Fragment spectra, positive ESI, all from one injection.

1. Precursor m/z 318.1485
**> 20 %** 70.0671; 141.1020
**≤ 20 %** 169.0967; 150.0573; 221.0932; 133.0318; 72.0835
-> Ion C13H24N3O4S+, likely [M+H]+ of C13H23N3O4S; structure open. Much of the strong signal is not assigned to this ion. Eluted at 2.2 min.

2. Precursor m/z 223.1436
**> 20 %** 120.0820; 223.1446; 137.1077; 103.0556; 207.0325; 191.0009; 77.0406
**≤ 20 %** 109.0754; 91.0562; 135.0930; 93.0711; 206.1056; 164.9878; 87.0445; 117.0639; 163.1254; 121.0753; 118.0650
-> Ion formula probably C12H19N2O2+. Estimated probability 0.81. Eluted at 2.2 min.
Annotated peaks: 87.0445 = C4H7O2+ | 93.0711 = C7H9+ | 103.0556 = C8H7+ | 109.0754 = C6H9N2+ | 120.0820 = C8H10N+ | 135.0930 = C8H11N2+ loss of C4H8O2 | 137.1077 = C8H13N2+ loss of C4H6O2 | 223.1446 = C12H19N2O2+ precursor

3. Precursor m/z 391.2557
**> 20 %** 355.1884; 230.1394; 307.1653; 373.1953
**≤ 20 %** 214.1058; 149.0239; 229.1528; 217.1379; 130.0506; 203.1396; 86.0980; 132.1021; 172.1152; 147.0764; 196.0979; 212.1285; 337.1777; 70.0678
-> Fragments with one fitting formula: 147.0764 C5H11N2O3+, 130.0506 C5H8NO3+. Eluted at 2.4 min.

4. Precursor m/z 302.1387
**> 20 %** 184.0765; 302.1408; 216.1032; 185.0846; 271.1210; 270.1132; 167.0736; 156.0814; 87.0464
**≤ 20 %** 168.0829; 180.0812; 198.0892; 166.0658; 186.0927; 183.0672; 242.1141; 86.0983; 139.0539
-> Losses from the precursor: CH4O to 270.1132, C6H10O4 to 156.0814. Formula candidates: C17H20NO4+, score 0.89. The first would be C17H19NO4 as [M+H]+. If C17H20NO4+: fragments: 270.1132 C16H16NO3+, 216.1032 C13H14NO2+, 186.0927 C12H12NO+, 184.0765 C12H10NO+, 180.0812 C13H10N+, 166.0658 C12H8N+, 156.0814 C11H10N+. Eluted at 2.5 min.

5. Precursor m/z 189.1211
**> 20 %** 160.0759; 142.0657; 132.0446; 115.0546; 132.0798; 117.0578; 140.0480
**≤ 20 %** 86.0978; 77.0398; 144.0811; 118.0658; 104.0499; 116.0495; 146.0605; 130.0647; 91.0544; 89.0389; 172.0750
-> Not annotated. Eluted at 2.2 min.

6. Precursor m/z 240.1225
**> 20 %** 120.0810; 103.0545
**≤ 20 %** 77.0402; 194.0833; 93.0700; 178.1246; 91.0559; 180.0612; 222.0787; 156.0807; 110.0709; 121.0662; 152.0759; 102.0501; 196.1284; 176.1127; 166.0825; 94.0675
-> Ion formula probably C12H18NO4+. This spectrum alone may not be enough to confirm it. Estimated probability 0.56. Eluted at 2.2 min.
Annotated peaks: 93.0700 = C7H9+ | 103.0545 = C8H7+ | 120.0810 = C8H10N+ | 156.0807 = C11H10N+ loss of CH8O4

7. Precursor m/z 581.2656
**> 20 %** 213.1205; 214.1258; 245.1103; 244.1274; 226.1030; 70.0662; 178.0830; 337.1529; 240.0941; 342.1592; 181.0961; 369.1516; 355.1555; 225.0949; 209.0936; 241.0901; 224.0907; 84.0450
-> Fragments with one fitting formula: 84.0450 C4H6NO+, 70.0662 C4H8N+. Possible markers: 84.0450 (glutamate or glutamine fragment), 70.0662 (proline immonium). Eluted at 2.1 min.

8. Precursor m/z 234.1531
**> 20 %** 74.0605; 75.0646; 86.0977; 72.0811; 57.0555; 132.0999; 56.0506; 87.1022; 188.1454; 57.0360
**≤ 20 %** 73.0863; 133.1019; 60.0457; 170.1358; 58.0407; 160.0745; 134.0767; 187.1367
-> Fragments with one fitting formula: 86.0977 C5H12N+, 74.0605 C3H8NO+, 72.0811 C4H10N+, 60.0457 C2H6NO+, 56.0506 C3H6N+. Possible markers: 86.0977 (leucine or isoleucine immonium). Eluted at 2.4 min.

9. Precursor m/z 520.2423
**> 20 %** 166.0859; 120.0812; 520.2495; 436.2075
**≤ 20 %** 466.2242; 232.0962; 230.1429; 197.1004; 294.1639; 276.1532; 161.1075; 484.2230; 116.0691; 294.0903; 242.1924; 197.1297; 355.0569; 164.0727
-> Losses from the precursor: 2 H2O to 484.2230. Fragments with one fitting formula: 161.1075 C10H13N2+, 120.0812 C8H10N+. Possible markers: 120.0812 (phenylalanine immonium). Eluted at 2.0 min.

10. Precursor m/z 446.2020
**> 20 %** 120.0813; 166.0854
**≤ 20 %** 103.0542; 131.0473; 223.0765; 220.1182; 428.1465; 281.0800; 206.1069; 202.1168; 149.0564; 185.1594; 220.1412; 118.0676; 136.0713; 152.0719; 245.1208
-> Fragments with one fitting formula: 120.0813 C8H10N+, 103.0542 C8H7+. Possible markers: 120.0813 (phenylalanine immonium). Eluted at 2.0 min.

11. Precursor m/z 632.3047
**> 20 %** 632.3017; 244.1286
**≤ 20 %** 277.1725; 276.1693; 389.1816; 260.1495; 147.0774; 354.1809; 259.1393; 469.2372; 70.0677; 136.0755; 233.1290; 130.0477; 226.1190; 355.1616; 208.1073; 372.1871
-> [M+H]+ of C29H41N7O9; a weak lead is Gliadins, NC(=O)CCC(NC(=O)C1CCCN1C(=O)C(CCC(N)=O)NC(=O)C1CCCN1C(=O)C(N)Cc1ccc(O)cc1)C(=O)O or something close to it. Estimated probability 0.51. Eluted at 2.1 min.
Ranked candidates for C29H41N7O9 [M+H]+: Gliadins, NC(=O)CCC(NC(=O)C1CCCN1C(=O)C(CCC(N)=O)NC(=O)C1CCCN1C(=O)C(N)Cc1ccc(O)cc1)C(=O)O 35% | not listed 65%
Annotated peaks: 136.0755 = C8H10NO+ | 147.0774 = C5H11N2O3+ | 226.1190 = C10H16N3O3+ | 233.1290 = C13H17N2O2+ | 277.1725 = C19H21N2+ | 355.1616 = C15H23N4O6+ | 632.3017 = C29H42N7O9+ precursor

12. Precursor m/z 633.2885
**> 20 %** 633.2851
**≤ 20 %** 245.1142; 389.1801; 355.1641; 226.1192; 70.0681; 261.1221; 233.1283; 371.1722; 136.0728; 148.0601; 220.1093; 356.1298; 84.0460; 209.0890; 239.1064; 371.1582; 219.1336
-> Ion formula probably C29H41N6O10+. Estimated probability 0.61. Eluted at 2.5 min.
Ranked candidates for C29H40N6O10 [M+H]+: NC(=O)CCC(N)C(=O)N1CCCC1C(=O)NC(Cc1ccc(O)cc1)C(=O)N1CCCC1C(=O)NC(CCC(=O)O)C(=O)O (in silico) 13% | not listed 87%
Annotated peaks: 136.0728 = C3H10N3O3+ | 148.0601 = C5H10NO4+ | 209.0890 = C5H13N4O5+ | 219.1336 = C9H19N2O4+ | 220.1093 = C11H14N3O2+ | 226.1192 = C10H16N3O3+ | 233.1283 = C13H17N2O2+ | 239.1064 = C16H15O2+ | 356.1298 = C11H22N3O10+ | 371.1582 = C15H23N4O7+ | 633.2851 = C29H41N6O10+ precursor

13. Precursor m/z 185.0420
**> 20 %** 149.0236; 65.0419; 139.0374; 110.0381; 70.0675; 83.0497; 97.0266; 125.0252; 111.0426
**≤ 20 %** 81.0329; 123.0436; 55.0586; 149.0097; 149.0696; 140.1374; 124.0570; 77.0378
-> Ion C6H10NaO5+, likely [M+Na]+ of C6H10O5; structure open. Eluted at 2.3 min.

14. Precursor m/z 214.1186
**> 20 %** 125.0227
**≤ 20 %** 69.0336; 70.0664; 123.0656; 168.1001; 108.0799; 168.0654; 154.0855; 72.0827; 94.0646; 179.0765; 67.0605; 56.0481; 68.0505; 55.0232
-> Ion formula probably C9H16N3O3+. Estimated probability 0.51. Eluted at 2.5 min.
Annotated peaks: 69.0336 = C4H5O+ | 70.0664 = C4H8N+ | 94.0646 = C6H8N+ | 108.0799 = C7H10N+ | 168.0654 = C8H10NO3+ loss of CH6N2

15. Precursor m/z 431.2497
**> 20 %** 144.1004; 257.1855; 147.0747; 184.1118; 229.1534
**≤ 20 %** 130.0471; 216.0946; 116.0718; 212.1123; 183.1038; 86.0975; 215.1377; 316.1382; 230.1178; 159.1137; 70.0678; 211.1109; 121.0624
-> Ion formula probably C19H35N4O7+. This spectrum alone may not be enough to confirm it. Estimated probability 0.56. Eluted at 2.4 min.
Annotated peaks: 86.0975 = C5H12N+ | 116.0718 = C5H10NO2+ | 159.1137 = C7H15N2O2+ | 183.1038 = C13H13N+• | 184.1118 = C13H14N+ | 216.0946 = C17H12+• | 230.1178 = C14H16NO2+ | 257.1855 = C13H25N2O3+

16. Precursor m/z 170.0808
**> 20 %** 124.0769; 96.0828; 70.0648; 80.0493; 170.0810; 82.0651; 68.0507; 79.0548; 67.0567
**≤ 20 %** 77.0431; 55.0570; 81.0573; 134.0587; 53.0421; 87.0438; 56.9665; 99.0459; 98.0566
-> Ion C8H12NO3+, likely [M+H]+ of C8H11NO3; structure open. Estimated probability 0.84. Eluted at 2.1 min.
Annotated peaks: 68.0507 = C4H6N+ | 70.0648 = C4H8N+ | 79.0548 = C6H7+ loss of C2H5NO3 | 80.0493 = C5H6N+ loss of C3H6O3 | 82.0651 = C5H8N+ loss of C3H4O3 | 87.0438 = C4H7O2+ loss of C4H5NO | 124.0769 = C7H10NO+ loss of CH2O2 | 170.0810 = C8H12NO3+ precursor

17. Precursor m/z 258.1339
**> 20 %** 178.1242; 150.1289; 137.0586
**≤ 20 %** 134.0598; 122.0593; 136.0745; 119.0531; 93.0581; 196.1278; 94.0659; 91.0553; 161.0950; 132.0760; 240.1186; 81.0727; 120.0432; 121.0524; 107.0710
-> Formula candidates: C12H20NO5+, score 0.55. If C12H20NO5+: fragment formulas: 178.1242 C11H16NO+, 150.1289 C10H16N+, 134.0598 C8H8NO+, 122.0593 C7H8NO+, 107.0710 C4H11O3+, 94.0659 C6H8N+, 91.0553 C7H7+. Eluted at 2.3 min.

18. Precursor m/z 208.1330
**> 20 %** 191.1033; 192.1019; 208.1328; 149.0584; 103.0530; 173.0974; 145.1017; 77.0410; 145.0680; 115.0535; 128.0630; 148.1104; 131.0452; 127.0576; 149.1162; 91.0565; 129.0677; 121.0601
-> Composition C12H18NO2+; not identified further. Eluted at 2.1 min.

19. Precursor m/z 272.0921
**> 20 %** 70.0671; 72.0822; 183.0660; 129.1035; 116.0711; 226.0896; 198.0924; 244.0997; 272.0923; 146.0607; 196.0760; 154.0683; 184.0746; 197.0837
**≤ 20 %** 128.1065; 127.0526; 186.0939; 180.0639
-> Ion C15H14NO4+, likely [M+H]+ of C15H13NO4; structure open. Eluted at 2.3 min.

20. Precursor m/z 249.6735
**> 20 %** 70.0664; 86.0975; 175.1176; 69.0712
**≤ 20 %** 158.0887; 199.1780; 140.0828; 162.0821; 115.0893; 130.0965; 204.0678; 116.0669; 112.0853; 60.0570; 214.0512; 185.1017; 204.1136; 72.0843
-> Unknown. Eluted at 2.4 min.

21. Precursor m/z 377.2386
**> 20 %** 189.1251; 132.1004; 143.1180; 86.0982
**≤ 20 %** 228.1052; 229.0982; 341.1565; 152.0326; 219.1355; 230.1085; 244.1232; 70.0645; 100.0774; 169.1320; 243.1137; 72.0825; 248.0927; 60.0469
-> Composition C16H33N4O6+; not identified further. This scan alone may not settle the call. Estimated probability 0.96. Eluted at 2.4 min.
Annotated peaks: 70.0645 = C4H8N+ | 143.1180 = C7H15N2O+ | 189.1251 = C8H17N2O3+ | 219.1355 = C9H19N2O4+

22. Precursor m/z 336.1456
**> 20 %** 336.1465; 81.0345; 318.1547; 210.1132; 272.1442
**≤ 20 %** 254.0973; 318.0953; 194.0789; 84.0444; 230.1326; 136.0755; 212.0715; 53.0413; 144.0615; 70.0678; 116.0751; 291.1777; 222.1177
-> Fragments with one fitting formula: 84.0444 C4H6NO+, 81.0345 C5H5O+. Possible markers: 84.0444 (glutamate or glutamine fragment). Eluted at 2.1 min.

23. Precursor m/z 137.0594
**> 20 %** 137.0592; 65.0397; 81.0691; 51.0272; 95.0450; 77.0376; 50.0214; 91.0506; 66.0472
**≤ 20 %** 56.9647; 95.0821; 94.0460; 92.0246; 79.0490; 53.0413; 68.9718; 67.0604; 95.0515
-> Ion C8H9O2+, likely [M+H]+ of C8H8O2; structure open. Eluted at 2.6 min.

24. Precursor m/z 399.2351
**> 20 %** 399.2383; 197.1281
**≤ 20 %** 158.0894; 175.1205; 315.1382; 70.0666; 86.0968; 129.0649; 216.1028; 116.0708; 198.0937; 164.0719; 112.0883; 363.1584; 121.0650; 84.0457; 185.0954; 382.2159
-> [M+H]+ of C17H30N6O5; probably Pyroglutamylisoleucylarginine, CCC(C)C(NC(=O)C1CCC(=O)N1)C(=O)NC(CCCN=C(N)N)C(=O)O or a near isomer. Estimated probability 0.81. Eluted at 2.3 min.
Ranked candidates for C17H30N6O5 [M+H]+: Pyroglutamylisoleucylarginine, CCC(C)C(NC(=O)C1CCC(=O)N1)C(=O)NC(CCCN=C(N)N)C(=O)O 44% | CC(C)CC(NC(=O)C1CCC(=O)N1)C(=O)NC(CCCN=C(N)N)C(=O)O 8% | not listed 48%
Annotated peaks: 84.0457 = C4H6NO+ | 86.0968 = C5H12N+ | 116.0708 = C5H10NO2+ | 121.0650 = C8H9O+ | 164.0719 = C9H10NO2+ | 197.1281 = C10H17N2O2+ | 216.1028 = C13H14NO2+ | 399.2383 = C17H31N6O5+ precursor

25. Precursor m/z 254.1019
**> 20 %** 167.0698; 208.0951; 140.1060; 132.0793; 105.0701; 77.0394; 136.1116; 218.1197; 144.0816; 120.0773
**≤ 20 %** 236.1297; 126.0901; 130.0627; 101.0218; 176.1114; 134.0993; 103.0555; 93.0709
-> Ion C12H16NO5+, likely [M+H]+ of C12H15NO5; structure open. Estimated probability 0.76. Eluted at 2.0 min.
Annotated peaks: 77.0394 = C6H5+ | 93.0709 = C7H9+ | 103.0555 = C8H7+ | 105.0701 = C8H9+ | 136.1116 = C9H14N+ | 144.0816 = C10H10N+ | 167.0698 = C9H11O3+ loss of C3H5NO2

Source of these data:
Source given for the study: vinegar
Acquired on: Agilent 5977B,  TripleTOF5600
Material: commercial vinegar
Data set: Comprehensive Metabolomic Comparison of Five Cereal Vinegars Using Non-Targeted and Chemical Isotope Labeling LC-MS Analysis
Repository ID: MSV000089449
